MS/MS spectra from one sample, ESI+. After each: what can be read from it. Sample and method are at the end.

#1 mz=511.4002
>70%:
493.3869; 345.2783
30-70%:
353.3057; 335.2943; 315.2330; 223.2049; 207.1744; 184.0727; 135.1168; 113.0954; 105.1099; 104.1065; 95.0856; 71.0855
Precursor loses H2O to 493.3869. Small ions: 135.1168 C10H15+, 104.1065 C5H14NO+, 95.0856 C7H11+, 71.0855 C5H11+. Often a marker: 104.1065 (choline); isomers are possible. No formula scored well. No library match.

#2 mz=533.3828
>70%:
533.3799 [C30H54NaO6+ precursor]
10-30%:
515.3719 [C30H52NaO5+ loss of H2O]
<10%:
497.3622; 479.3502; 461.3361; 392.3243; 371.2587; 337.2349 [C18H34NaO4+]; 289.2508 [C18H34NaO+]; 281.1722 [C14H26NaO4+]; 149.1316 [C11H17+]; 141.1268 [C9H17O+]; 81.0690 [C6H9+]; 57.0698 [C4H9+]
Ion C30H54NaO6+, likely [M+Na]+ of C30H54O6; structure open. This ion alone may not settle the call. Estimated probability 0.73.

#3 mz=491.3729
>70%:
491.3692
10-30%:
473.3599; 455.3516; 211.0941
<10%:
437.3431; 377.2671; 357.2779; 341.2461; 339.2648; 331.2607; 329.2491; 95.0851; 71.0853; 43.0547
Precursor loses H2O to 473.3599, 2 H2O to 455.3516. Small ions: 95.0851 C7H11+, 71.0853 C5H11+, 43.0547 C3H7+. No formula scored well. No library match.

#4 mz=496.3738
>70%:
104.1069 [C5H14NO+]
30-70%:
496.3733 [C25H55NO6P+ precursor]; 184.0730 [C5H15NO4P+]
<10%:
478.3300; 124.9996; 105.1097; 86.0963 [C5H12N+]; 60.0813
Likely the lipid LPC O-17:0 (C25H54NO6P, [M+H]+). Estimated probability 0.80.

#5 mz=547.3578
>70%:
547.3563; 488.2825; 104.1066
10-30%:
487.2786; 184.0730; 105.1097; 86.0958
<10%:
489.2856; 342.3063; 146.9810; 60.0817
Likely the lipid PC O-18:0 (C26H54NO7P, [M+Na]+). The selected precursor is its M+1 isotope peak. Estimated probability 0.81.

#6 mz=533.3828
>70%:
533.3800 [C30H54NaO6+ precursor]
10-30%:
339.2496 [C18H36NaO4+]; 337.2330 [C18H34NaO4+]
<10%:
515.3756; 497.3638; 479.3538; 389.2650 [C22H38NaO4+]; 319.2208; 317.2080 [C18H30NaO3+]; 259.1685 [C17H23O2+]; 237.1455 [C12H22NaO3+]; 105.0694 [C8H9+]; 104.1077; 44.0498
Best ion formula, uncertain: C30H54NaO6+. Estimated probability 0.52.

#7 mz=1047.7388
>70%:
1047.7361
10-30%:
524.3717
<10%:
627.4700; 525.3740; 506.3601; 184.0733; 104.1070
Composition C52H109N2O14P2+; not identified further.

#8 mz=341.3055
>70%:
341.3051 [C21H41O3+ precursor]; 71.0857 [C5H11+]; 57.0702 [C4H9+]
30-70%:
95.0852 [C7H11+]
10-30%:
111.1187; 109.0990; 85.1006 [C6H13+]; 83.0857 [C6H11+]; 81.0698 [C6H9+]; 57.0339 [C3H5O+]
<10%:
151.1469 [C11H19+]; 127.1121 [C8H15O+]; 97.1024; 67.0532 [C5H7+]
Likely the lipid MG 18:0 (C21H42O4, [M+H-H2O]+). Estimated probability 0.80.

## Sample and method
Source: Homo sapiens
Mass spectrometer: 6545 Q-TOF LC/MS
Sample: dose: 40 uL injection
Data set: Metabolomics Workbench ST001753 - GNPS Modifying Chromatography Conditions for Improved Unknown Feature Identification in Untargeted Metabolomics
Tags: GNPS
